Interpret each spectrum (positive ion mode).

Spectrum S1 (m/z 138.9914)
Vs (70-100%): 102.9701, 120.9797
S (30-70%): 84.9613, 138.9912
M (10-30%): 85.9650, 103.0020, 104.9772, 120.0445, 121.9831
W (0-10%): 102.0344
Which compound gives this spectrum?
Reads as calcium adduct ion (CaCH7O5+). Estimated probability 0.79. RT = 3.6 min

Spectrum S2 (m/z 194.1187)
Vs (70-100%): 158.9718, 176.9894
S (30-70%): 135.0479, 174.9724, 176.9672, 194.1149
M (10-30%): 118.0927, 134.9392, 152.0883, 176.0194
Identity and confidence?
Reads as inorganic or metal-containing ion. This scan alone may not settle the call. Estimated probability 0.77. RT = 4.5 min

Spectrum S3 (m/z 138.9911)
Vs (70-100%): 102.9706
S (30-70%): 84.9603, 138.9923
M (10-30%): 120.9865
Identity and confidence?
Reads as calcium adduct ion (CaCH7O5+). Estimated probability 0.79. RT = 4.9 min

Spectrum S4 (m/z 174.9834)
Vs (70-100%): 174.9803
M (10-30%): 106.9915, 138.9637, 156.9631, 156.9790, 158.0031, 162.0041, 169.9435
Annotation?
Reads as inorganic or metal-containing ion. This scan alone may not settle the call. Estimated probability 0.78. RT = 3.6 min

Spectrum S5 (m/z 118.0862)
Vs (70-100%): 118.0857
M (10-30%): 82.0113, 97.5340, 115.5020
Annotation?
Ion formula C5H12NO2+; adduct and structure open. This scan alone may not settle the call. RT = 4.1 min

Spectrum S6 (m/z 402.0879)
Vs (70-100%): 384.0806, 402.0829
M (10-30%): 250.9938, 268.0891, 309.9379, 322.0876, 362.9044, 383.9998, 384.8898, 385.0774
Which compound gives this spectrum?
Mass differences fit H2O to 384.0806. No formula scored well. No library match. RT = 4.6 min

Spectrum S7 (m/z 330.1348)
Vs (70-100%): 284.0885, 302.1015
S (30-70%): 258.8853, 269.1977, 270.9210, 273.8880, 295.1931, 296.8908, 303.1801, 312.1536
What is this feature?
Tentative composition C18H20NO5+. This scan alone may not settle the call. Much of the strong signal is not assigned to this ion. RT = 4.0 min

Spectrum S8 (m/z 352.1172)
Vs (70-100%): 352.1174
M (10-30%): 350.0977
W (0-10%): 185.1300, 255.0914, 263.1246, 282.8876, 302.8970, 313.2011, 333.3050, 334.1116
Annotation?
Tentative composition C18H19NNaO5+. This ion alone may not settle the call. RT = 4.1 min

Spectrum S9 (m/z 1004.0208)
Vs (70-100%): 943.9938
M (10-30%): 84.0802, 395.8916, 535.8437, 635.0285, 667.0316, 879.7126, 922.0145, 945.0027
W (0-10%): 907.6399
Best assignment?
Mass differences fit C2H4O2 to 943.9938. Fragments with one fitting formula: 84.0802 C5H10N+. No formula scored well. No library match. RT = 3.4 min

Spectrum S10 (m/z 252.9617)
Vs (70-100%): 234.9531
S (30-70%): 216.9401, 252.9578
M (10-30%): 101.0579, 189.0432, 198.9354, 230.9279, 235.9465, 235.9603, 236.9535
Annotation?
Reads as inorganic or metal-containing ion. This scan alone may not settle the call. Estimated probability 0.77. RT = 3.9 min

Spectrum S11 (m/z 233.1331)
Vs (70-100%): 233.1336 [precursor]
M (10-30%): 191.0848 [C15H11+ (C3H6 lost)], 204.1041, 218.1100
W (0-10%): 91.0522, 117.0697 [C9H9+], 178.0841, 179.0839 [C14H11+ (C4H6 lost)], 205.1029 [C16H13+ (C2H4 lost)], 213.9242
Identity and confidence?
Ion formula C18H17+; adduct and structure open. This scan alone may not settle the call. Estimated probability 0.98. RT = 4.0 min.
Chance of each structure: C=CC=C1c2ccccc2CCc2ccccc21 as [M+H]+ 0.09 | OCCC=C1c2ccccc2CCc2ccccc21 as [M+H-H2O]+ 0.03 | other 0.88

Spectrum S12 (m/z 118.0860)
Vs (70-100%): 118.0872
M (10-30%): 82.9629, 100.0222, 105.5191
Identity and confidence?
Tentative composition C5H12NO2+. This scan alone may not settle the call. RT = 4.8 min

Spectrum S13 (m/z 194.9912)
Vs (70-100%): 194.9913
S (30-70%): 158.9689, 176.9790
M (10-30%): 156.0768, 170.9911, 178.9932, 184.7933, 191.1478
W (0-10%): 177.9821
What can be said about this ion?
Tentative composition C6H4NaO6+. This scan alone may not settle the call. Estimated probability 0.72. RT = 3.9 min.
Chance of each structure for C6H4O6 [M+Na]+: Tetrahydroxyquinone, O=C1C(O)=C(O)C(=O)C(O)=C1O 0.07 | 3-hydroxyfuran-2,4-dicarboxylic acid, O=C(O)c1coc(C(=O)O)c1O (in silico) 0.06 | other 0.87

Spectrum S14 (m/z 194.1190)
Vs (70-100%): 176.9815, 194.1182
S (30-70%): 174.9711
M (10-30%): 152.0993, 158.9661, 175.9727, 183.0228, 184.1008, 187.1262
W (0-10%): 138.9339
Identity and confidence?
Reads as inorganic or metal-containing ion. Estimated probability 0.80. RT = 4.0 min

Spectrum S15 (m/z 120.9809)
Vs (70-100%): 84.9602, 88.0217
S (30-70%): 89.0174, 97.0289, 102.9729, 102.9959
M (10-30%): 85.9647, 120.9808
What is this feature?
Reads as calcium adduct ion (CaCH5O4+). This scan alone may not settle the call. Estimated probability 0.78. RT = 3.8 min

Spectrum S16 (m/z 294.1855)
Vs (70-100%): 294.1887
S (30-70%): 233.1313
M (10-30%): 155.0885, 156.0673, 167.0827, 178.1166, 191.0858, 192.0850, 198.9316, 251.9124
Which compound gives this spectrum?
[M+H]+ of C20H23NO; best candidate, uncertain: Amitriptylinoxide, C[N+](C)([O-])CCC=C1c2ccccc2CCc2ccccc21. RT = 4.1 min

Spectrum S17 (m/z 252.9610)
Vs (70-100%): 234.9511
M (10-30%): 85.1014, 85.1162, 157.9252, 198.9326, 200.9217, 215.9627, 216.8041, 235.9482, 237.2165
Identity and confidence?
Reads as inorganic or metal-containing ion. This scan alone may not settle the call. Estimated probability 0.75. RT = 4.6 min

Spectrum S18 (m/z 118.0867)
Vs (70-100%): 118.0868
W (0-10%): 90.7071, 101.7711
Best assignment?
Tentative composition C5H12NO2+. This scan alone may not settle the call. RT = 3.8 min

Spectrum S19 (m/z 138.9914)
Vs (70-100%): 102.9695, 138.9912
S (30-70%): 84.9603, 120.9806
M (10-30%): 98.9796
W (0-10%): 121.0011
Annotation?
Reads as calcium adduct ion (CaCH7O5+). Estimated probability 0.79. RT = 4.3 min

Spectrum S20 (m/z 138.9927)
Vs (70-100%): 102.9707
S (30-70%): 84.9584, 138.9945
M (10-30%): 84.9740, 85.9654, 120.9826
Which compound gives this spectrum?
Reads as calcium adduct ion (CaCH7O5+). Estimated probability 0.79. RT = 4.9 min

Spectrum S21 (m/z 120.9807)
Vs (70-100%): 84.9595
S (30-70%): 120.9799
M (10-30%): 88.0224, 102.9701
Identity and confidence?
Reads as calcium adduct ion (CaCH5O4+). This scan alone may not settle the call. Estimated probability 0.76. RT = 4.4 min

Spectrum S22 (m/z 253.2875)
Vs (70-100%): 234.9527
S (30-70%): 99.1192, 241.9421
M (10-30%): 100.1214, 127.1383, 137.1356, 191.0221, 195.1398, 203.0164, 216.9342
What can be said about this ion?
Tentative composition C18H37+. This scan alone may not settle the call. Much of the strong signal is not assigned to this ion. RT = 4.5 min

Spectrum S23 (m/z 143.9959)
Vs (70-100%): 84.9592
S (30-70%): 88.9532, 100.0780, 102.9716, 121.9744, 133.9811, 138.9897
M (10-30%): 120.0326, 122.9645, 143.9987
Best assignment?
Reads as inorganic or metal-containing ion. This scan alone may not settle the call. Estimated probability 0.67. RT = 3.9 min

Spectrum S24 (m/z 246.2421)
Vs (70-100%): 246.2439 [precursor]
M (10-30%): 194.9045, 228.2315 [C14H30NO+ (H2O lost)]
Annotation?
Tentative composition C14H32NO2+. This scan alone may not settle the call. Estimated probability 0.83. RT = 4.0 min.
Chance of each structure for C14H28O2 [M+NH4]+: Myristic acid, CCCCCCCCCCCCCC(=O)O 0.30 | other 0.70

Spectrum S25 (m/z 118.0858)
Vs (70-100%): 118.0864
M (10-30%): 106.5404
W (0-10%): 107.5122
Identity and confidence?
Tentative composition C5H12NO2+. This scan alone may not settle the call. RT = 4.3 min

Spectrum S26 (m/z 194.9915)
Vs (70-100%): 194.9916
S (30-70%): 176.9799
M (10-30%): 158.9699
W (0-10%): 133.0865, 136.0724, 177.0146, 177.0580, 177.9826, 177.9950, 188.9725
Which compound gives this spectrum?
Reads as inorganic or metal-containing ion. Estimated probability 0.80. RT = 4.4 min

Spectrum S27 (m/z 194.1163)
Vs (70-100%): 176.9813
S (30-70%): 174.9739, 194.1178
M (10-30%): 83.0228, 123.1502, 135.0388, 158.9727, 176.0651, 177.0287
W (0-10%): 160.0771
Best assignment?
Tentative composition C11H16NO2+. This scan alone may not settle the call. Much of the strong signal is not assigned to this ion. RT = 4.5 min

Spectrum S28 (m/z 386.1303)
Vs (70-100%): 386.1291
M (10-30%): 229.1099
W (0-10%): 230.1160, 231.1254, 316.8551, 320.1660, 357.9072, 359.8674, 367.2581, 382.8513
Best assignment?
Tentative composition C18H20N5O3S+. This scan alone may not settle the call. RT = 4.8 min

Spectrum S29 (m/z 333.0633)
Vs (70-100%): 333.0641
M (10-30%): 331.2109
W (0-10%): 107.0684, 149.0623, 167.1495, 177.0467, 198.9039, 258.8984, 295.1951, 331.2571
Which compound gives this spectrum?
Ion formula C12H14N4NaO4S+; adduct and structure open. This ion alone may not settle the call. RT = 3.5 min

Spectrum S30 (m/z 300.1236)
Vs (70-100%): 268.0977 [C16H14NO3+ (CH4O lost)]
S (30-70%): 286.1060 [C16H16NO4+ (CH2 lost)]
M (10-30%): 257.2481, 269.1085, 282.9065, 283.1805, 283.2601, 298.2402
W (0-10%): 129.0541 [C6H9O3+], 258.2525
Identity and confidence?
Tentative composition C17H18NO4+. Estimated probability 0.76. RT = 4.6 min

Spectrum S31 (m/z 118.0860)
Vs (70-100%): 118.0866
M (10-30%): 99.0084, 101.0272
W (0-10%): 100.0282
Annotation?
Tentative composition C5H12NO2+. RT = 4.6 min

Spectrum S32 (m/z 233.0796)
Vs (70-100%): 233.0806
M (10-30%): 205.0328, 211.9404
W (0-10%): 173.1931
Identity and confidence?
Tentative composition C11H14NaO4+. This ion alone may not settle the call. RT = 3.3 min

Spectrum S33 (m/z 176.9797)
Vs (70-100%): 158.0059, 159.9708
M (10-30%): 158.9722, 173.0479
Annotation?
Reads as inorganic or metal-containing ion. This scan alone may not settle the call. Estimated probability 0.73. RT = 4.8 min

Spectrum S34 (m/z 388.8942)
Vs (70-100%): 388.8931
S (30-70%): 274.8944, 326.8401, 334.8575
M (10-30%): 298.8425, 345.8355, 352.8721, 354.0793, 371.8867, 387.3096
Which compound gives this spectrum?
Mass differences fit 2 H2O to 352.8721. No formula scored well. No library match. RT = 4.5 min

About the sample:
Instrument: maXis
Method: C18 reverse phase, ESI positive, maXis
Run type: pooled QC
Data set: Shiseido skin samples
Repository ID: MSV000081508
